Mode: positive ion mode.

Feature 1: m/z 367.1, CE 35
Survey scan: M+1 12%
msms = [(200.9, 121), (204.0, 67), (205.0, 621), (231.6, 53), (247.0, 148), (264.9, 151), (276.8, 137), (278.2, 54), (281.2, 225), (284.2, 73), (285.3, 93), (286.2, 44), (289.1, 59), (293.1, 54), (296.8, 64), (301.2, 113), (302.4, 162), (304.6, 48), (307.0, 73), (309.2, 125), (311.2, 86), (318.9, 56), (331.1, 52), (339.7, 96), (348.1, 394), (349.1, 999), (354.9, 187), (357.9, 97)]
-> Best ion formula, uncertain: C18H16NaO7+. This spectrum alone may not be enough to confirm it. Retention time: 35.0 min.

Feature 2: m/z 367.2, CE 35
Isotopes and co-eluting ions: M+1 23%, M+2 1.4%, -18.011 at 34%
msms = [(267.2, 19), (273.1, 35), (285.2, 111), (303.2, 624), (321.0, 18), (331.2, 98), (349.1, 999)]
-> Best ion formula, uncertain: C20H31O6+. This spectrum alone may not be enough to confirm it. Retention time: 35.5 min.

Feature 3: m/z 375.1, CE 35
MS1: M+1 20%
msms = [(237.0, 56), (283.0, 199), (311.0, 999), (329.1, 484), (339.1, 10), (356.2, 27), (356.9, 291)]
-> Best ion formula, uncertain: C20H23O7+. This spectrum alone may not be enough to confirm it. Retention time: 35.5 min.

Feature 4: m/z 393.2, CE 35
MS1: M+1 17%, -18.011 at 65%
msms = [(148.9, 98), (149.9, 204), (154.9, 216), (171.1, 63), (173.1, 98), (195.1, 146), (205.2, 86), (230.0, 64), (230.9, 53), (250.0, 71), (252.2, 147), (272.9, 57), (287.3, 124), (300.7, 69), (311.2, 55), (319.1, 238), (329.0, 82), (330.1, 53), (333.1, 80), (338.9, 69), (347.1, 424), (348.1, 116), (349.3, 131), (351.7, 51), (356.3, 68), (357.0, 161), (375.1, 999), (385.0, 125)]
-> Best ion formula, uncertain: C20H25O8+. This spectrum alone may not be enough to confirm it. Retention time: 35.7 min.

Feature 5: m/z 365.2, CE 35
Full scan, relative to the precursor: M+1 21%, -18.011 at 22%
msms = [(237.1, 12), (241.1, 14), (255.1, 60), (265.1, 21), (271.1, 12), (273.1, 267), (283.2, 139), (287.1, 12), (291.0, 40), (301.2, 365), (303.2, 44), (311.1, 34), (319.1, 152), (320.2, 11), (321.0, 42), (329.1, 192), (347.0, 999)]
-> Best ion formula, uncertain: C20H29O6+. This spectrum alone may not be enough to confirm it. Retention time: 35.9 min.

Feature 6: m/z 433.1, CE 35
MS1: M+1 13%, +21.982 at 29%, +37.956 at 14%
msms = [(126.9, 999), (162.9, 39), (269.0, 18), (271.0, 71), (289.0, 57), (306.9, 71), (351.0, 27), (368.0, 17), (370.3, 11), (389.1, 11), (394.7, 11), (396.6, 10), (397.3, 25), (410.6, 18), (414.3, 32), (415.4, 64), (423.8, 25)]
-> Best ion formula, uncertain: C18H25O12+. This spectrum alone may not be enough to confirm it. Retention time: 36.4 min.

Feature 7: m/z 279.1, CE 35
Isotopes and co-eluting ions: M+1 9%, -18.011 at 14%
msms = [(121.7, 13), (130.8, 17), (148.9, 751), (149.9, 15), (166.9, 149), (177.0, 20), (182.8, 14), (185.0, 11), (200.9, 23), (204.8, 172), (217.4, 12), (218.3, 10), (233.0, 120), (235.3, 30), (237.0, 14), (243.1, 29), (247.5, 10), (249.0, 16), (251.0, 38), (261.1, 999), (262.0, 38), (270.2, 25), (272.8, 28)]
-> Best ion formula, uncertain: C14H19N2O4+. This spectrum alone may not be enough to confirm it. Retention time: 36.4 min.

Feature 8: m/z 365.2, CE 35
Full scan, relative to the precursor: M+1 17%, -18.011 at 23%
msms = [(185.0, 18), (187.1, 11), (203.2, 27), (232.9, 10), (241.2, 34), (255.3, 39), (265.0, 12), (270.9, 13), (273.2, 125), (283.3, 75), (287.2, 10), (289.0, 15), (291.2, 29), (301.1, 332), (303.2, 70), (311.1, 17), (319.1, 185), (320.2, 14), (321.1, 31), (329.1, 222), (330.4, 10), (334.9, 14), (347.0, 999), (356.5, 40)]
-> Best ion formula, uncertain: C20H29O6+. This spectrum alone may not be enough to confirm it. Retention time: 36.6 min.

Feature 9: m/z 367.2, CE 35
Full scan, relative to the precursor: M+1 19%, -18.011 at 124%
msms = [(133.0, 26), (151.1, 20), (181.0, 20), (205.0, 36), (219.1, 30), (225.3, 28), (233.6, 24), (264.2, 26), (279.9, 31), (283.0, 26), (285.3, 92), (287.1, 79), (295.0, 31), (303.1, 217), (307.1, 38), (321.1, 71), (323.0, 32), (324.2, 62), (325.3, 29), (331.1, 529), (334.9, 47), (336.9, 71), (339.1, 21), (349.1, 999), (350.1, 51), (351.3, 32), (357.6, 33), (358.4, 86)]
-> Best ion formula, uncertain: C20H31O6+. This spectrum alone may not be enough to confirm it. Retention time: 37.6 min.

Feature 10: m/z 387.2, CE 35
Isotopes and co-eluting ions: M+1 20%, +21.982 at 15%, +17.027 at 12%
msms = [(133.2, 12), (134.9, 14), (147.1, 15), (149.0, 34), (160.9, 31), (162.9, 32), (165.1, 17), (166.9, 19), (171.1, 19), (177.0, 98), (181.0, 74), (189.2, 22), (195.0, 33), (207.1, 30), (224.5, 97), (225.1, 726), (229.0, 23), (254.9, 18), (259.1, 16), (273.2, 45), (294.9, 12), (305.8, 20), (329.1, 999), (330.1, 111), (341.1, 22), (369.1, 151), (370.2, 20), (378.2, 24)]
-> Best ion formula, uncertain: C19H31O8+. This spectrum alone may not be enough to confirm it. Retention time: 37.8 min.

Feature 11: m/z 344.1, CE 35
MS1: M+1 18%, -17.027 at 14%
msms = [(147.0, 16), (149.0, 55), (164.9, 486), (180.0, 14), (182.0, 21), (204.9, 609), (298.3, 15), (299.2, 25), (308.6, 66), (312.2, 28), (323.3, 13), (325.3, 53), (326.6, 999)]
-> Best ion formula, uncertain: C15H22NO8+. This spectrum alone may not be enough to confirm it. Retention time: 37.8 min.

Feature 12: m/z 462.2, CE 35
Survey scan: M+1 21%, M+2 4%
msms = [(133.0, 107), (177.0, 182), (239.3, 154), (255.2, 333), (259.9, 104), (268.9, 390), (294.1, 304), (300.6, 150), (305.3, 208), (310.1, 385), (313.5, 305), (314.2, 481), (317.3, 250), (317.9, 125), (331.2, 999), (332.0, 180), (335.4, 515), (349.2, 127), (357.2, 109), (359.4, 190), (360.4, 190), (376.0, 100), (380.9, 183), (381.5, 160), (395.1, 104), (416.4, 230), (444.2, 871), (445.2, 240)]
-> Best ion formula, uncertain: C21H36NO10+. This spectrum alone may not be enough to confirm it. Retention time: 38.1 min.

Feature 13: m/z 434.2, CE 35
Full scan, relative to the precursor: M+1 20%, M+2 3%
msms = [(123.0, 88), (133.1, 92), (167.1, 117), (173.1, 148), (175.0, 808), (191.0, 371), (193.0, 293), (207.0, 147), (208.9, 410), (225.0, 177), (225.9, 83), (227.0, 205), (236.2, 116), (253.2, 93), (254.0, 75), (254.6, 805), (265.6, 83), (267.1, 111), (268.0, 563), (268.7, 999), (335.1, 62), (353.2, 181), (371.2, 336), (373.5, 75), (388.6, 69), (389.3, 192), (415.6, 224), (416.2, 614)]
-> Best ion formula, uncertain: C19H32NO10+. This spectrum alone may not be enough to confirm it. Retention time: 38.5 min.

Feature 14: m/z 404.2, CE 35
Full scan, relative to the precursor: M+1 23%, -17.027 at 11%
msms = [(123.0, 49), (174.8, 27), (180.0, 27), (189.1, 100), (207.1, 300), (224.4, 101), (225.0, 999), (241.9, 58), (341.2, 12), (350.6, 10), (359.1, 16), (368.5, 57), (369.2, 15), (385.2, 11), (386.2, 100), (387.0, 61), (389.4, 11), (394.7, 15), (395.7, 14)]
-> Best ion formula, uncertain: C19H34NO8+. This spectrum alone may not be enough to confirm it. Retention time: 38.6 min.

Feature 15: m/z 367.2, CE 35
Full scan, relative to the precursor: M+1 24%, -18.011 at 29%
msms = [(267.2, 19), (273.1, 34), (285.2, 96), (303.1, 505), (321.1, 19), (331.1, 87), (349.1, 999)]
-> Best ion formula, uncertain: C20H31O6+. This spectrum alone may not be enough to confirm it. Retention time: 38.7 min.

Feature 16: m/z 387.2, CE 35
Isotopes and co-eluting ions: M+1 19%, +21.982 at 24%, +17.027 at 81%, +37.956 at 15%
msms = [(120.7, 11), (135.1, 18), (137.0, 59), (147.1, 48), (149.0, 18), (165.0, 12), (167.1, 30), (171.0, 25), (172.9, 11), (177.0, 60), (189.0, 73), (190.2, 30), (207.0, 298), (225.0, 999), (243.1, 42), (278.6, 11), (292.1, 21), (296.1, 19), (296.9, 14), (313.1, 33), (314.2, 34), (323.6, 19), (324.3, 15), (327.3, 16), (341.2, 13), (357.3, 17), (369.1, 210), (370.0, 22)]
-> Best ion formula, uncertain: C19H31O8+. This spectrum alone may not be enough to confirm it. Retention time: 38.8 min.

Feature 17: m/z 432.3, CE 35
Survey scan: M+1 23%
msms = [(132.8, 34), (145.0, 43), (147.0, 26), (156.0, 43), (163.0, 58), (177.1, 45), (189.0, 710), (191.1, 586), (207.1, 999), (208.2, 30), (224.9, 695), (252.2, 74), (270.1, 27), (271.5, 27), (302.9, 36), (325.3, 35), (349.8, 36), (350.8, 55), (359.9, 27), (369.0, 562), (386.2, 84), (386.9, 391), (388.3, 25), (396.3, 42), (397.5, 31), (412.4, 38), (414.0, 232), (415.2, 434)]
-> Best ion formula, uncertain: C21H38NO8+. This spectrum alone may not be enough to confirm it. Retention time: 38.8 min.

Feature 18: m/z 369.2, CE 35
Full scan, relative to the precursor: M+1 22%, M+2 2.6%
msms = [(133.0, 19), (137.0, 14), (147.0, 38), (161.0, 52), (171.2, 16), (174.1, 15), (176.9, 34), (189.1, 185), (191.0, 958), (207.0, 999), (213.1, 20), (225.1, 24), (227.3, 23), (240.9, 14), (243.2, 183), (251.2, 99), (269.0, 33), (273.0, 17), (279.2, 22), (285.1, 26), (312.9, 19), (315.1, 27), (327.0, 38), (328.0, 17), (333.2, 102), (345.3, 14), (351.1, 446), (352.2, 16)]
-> Best ion formula, uncertain: C19H29O7+. This spectrum alone may not be enough to confirm it. Retention time: 39.0 min.

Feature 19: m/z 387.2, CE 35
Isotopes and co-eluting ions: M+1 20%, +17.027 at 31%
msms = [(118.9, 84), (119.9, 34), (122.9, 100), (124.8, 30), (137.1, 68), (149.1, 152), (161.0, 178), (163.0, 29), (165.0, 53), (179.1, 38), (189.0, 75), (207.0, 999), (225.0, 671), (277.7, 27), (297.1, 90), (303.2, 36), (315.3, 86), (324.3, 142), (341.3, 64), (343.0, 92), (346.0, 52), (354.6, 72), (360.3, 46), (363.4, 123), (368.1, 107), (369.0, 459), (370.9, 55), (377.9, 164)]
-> Best ion formula, uncertain: C19H31O8+. This spectrum alone may not be enough to confirm it. Retention time: 39.7 min.

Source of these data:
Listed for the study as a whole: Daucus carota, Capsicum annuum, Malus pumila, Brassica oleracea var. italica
MS platform: LTQ-FT (Thermo Fisher Scientific)
This injection: organism: Cucurbita maxima; tissue: fruit; isolate: KDRI2022_SE62_KP014
Data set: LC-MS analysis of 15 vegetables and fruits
